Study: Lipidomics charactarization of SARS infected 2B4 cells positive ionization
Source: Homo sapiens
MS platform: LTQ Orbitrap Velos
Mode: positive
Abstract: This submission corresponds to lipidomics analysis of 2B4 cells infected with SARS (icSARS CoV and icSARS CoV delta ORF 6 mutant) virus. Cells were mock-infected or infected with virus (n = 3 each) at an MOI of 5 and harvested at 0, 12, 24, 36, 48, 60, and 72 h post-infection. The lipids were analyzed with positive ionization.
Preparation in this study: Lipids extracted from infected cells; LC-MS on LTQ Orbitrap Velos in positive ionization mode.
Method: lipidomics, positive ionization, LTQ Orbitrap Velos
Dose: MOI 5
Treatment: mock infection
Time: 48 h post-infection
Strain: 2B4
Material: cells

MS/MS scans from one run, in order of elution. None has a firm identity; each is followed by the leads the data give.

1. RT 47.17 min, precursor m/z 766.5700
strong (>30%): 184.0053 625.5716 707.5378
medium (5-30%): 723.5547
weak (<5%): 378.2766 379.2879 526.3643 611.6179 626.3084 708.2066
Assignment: Tentative composition C44H81NO7P+. A better scan would help confirm this.

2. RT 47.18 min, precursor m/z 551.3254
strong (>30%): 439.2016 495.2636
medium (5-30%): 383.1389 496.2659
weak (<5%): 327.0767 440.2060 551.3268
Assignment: [M+H]+ of C34H47O4P; a weak lead is bis(2,4-ditert-butylphenyl) phenyl phosphate, CC(C)(C)c1ccc(OP(=O)(Oc2ccccc2)Oc2ccc(C(C)(C)C)cc2C(C)(C)C)c(C(C)(C)C)c1 or something close to it.
Possible structures for C34H47O4P [M+H]+ (probability): 34% bis(2,4-ditert-butylphenyl) phenyl phosphate, CC(C)(C)c1ccc(OP(=O)(Oc2ccccc2)Oc2ccc(C(C)(C)C)cc2C(C)(C)C)c(C(C)(C)C)c1 | 66% none of these
Peak assignments: m/z 551.3268 C34H48O4P+ precursor | m/z 495.2636 C30H40O4P+ (C4H8 lost) | m/z 439.2016 C26H32O4P+ | m/z 383.1389 C22H24O4P+

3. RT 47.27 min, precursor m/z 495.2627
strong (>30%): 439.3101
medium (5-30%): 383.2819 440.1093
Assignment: Ion formula C30H40O4P+; adduct and structure open. A better scan would help confirm this. Some main peaks are unassigned, so the spectrum may be mixed.

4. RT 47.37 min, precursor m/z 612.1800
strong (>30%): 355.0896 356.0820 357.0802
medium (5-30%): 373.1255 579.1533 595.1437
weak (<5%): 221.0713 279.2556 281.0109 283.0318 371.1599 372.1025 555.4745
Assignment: Likely siloxane background ion. A better scan would help confirm this.

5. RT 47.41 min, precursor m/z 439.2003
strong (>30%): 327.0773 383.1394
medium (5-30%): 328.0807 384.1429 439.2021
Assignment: Ion C26H32O4P+, likely [M+H]+ of C26H31O4P; structure open.
Possible structures for C26H31O4P [M+H]+ (probability): 30% bis(4-tert-butylphenyl) phenyl phosphate, CC(C)(C)c1ccc(OP(=O)(Oc2ccccc2)Oc2ccc(C(C)(C)C)cc2)cc1 | 12% bis(2-tert-butylphenyl) phenyl phosphate, CC(C)(C)c1ccccc1OP(=O)(Oc1ccccc1)Oc1ccccc1C(C)(C)C | 3% (2,4-ditert-butylphenyl) diphenyl phosphate, CC(C)(C)c1ccc(OP(=O)(Oc2ccccc2)Oc2ccccc2)c(C(C)(C)C)c1 | 55% none of these
Peak assignments: m/z 439.2021 C26H32O4P+ precursor | m/z 383.1394 C22H24O4P+ (C4H8 lost) | m/z 327.0773 C18H16O4P+

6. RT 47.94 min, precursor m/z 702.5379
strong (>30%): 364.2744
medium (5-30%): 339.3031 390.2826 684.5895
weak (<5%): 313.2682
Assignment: Tentative composition C39H77NO7P+.
Peak assignments: m/z 339.3031 C25H39+

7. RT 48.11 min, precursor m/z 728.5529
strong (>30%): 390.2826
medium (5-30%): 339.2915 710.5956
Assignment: Ion formula C41H79NO7P+; adduct and structure open.

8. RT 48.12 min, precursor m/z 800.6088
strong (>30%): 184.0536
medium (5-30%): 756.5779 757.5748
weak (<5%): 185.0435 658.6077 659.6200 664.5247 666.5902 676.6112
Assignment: Tentative composition C45H87NO8P+. A better scan would help confirm this.

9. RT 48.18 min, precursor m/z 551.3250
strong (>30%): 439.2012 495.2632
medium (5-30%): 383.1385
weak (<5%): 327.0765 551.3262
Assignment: [M+H]+ of C34H47O4P; a weak lead is bis(2,4-ditert-butylphenyl) phenyl phosphate, CC(C)(C)c1ccc(OP(=O)(Oc2ccccc2)Oc2ccc(C(C)(C)C)cc2C(C)(C)C)c(C(C)(C)C)c1 or something close to it.
Possible structures for C34H47O4P [M+H]+ (probability): 34% bis(2,4-ditert-butylphenyl) phenyl phosphate, CC(C)(C)c1ccc(OP(=O)(Oc2ccccc2)Oc2ccc(C(C)(C)C)cc2C(C)(C)C)c(C(C)(C)C)c1 | 66% none of these
Peak assignments: m/z 551.3262 C34H48O4P+ precursor | m/z 495.2632 C30H40O4P+ (C4H8 lost) | m/z 439.2012 C26H32O4P+ | m/z 383.1385 C22H24O4P+ | m/z 327.0765 C18H16O4P+

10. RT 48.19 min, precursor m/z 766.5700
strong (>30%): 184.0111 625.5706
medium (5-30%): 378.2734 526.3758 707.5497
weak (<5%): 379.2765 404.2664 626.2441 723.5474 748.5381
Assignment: Tentative composition C44H81NO7P+.

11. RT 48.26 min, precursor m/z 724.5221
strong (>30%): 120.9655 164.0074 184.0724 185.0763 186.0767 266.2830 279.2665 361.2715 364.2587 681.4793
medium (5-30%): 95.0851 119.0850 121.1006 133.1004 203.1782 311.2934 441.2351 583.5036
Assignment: Tentative composition C41H75NO7P+. Class: Glycerophospholipids.
Peak assignments: m/z 583.5036 C39H67O3+ | m/z 364.2587 C18H39NO4P+ | m/z 361.2715 C23H37O3+ | m/z 311.2934 C20H39O2+ | m/z 279.2665 C19H35O+ | m/z 266.2830 C18H36N+ | m/z 203.1782 C15H23+ | m/z 184.0724 C5H15NO4P+ | m/z 133.1004 C10H13+ | m/z 121.1006 C9H13+ | m/z 119.0850 C9H11+ | m/z 95.0851 C7H11+

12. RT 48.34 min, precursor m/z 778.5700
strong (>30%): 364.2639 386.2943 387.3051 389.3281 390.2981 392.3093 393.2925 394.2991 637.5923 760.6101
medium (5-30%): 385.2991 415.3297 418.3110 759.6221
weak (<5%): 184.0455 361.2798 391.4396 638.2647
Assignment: Tentative composition C45H81NO7P+.

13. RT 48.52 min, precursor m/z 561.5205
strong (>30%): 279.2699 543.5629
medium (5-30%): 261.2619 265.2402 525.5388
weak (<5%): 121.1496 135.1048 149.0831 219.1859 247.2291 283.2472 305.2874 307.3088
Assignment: Tentative composition C37H69O3+. A better scan would help confirm this.

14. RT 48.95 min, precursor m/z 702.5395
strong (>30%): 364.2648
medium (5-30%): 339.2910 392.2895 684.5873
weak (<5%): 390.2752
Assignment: Tentative composition C39H77NO7P+.

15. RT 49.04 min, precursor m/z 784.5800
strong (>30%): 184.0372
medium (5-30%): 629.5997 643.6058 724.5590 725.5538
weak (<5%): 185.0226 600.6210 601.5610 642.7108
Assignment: Tentative composition C44H83NO8P+.

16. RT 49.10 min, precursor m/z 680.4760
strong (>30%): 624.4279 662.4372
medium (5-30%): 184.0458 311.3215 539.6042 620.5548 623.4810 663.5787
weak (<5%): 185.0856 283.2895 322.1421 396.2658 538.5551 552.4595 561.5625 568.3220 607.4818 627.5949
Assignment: Tentative composition C42H67NO4P+. Another ion of the same compound would help confirm this.
Peak assignments: m/z 396.2658 C22H39NO3P+

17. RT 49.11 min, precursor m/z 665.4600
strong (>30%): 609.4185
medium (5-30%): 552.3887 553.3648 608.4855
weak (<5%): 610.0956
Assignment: Tentative composition C42H64O4P+. The selected precursor is its M+2 isotope peak.

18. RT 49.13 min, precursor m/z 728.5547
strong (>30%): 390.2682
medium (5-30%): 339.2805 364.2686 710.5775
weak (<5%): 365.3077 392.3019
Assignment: Tentative composition C41H79NO7P+.

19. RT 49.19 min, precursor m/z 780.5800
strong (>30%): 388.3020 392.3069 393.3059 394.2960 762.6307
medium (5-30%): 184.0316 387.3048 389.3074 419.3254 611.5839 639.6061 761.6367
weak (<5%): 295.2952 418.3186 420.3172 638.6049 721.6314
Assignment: Tentative composition C45H81NO7P+. The selected precursor is its M+2 isotope peak.

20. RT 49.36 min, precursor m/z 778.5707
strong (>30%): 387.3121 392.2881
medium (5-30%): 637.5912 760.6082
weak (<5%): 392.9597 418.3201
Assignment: Tentative composition C45H81NO7P+. A better scan would help confirm this. Some main peaks are unassigned, so the spectrum may be mixed.

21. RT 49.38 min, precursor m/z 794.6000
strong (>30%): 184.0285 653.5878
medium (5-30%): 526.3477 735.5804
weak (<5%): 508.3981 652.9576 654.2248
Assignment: Tentative composition C46H85NO7P+. A better scan would help confirm this.
Peak assignments: m/z 184.0285 C8H9O3P+•

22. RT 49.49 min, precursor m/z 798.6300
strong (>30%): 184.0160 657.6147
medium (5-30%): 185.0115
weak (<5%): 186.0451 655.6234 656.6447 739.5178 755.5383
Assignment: Tentative composition C46H89NO7P+. A better scan would help confirm this.

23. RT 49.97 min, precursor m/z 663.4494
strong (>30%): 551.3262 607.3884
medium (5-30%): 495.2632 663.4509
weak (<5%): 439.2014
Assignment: [M+H]+ of C42H63O4P; best candidate, uncertain: Tris(2,4-di-tert-butylphenyl)phosphate, CC(C)(C)c1ccc(OP(=O)(Oc2ccc(C(C)(C)C)cc2C(C)(C)C)Oc2ccc(C(C)(C)C)cc2C(C)(C)C)c(C(C)(C)C)c1.
Possible structures for C42H63O4P [M+H]+ (probability): 50% Tris(2,4-di-tert-butylphenyl)phosphate, CC(C)(C)c1ccc(OP(=O)(Oc2ccc(C(C)(C)C)cc2C(C)(C)C)Oc2ccc(C(C)(C)C)cc2C(C)(C)C)c(C(C)(C)C)c1 | 50% none of these
Peak assignments: m/z 663.4509 C42H64O4P+ precursor | m/z 607.3884 C38H56O4P+ (C4H8 lost) | m/z 551.3262 C34H48O4P+ | m/z 495.2632 C30H40O4P+

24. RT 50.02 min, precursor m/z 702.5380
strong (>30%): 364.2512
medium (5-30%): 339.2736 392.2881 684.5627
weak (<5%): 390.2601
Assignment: Ion formula C39H77NO7P+; adduct and structure open. A better scan would help confirm this.

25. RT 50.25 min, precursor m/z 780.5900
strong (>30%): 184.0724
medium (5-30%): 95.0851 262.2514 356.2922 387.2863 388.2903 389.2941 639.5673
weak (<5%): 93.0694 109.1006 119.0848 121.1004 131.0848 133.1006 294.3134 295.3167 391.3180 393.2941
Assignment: Tentative composition C45H83NO7P+.
Peak assignments: m/z 639.5673 C43H75O3+ | m/z 391.3180 C25H43O3+ | m/z 387.2863 C25H39O3+ | m/z 356.2922 C24H38NO+ | m/z 262.2514 C18H32N+ | m/z 184.0724 C5H15NO4P+ | m/z 133.1006 C10H13+ | m/z 119.0848 C9H11+ | m/z 95.0851 C7H11+ | m/z 93.0694 C7H9+
